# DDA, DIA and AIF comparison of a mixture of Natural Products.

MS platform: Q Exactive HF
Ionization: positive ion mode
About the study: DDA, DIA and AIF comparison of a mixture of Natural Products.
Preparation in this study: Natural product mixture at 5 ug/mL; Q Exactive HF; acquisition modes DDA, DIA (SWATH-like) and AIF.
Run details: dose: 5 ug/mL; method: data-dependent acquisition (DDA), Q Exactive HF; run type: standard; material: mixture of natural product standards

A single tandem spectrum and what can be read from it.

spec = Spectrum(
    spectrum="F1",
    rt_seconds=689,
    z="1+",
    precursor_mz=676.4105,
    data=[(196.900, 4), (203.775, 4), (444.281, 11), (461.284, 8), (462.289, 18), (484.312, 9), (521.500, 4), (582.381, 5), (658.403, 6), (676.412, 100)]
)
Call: Best ion formula, uncertain: C39H60NNaO5P+.
Peak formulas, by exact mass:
  462.289: C25H44NaO4P+•
  582.381: C34H56NaO4P+•
  676.412: precursor
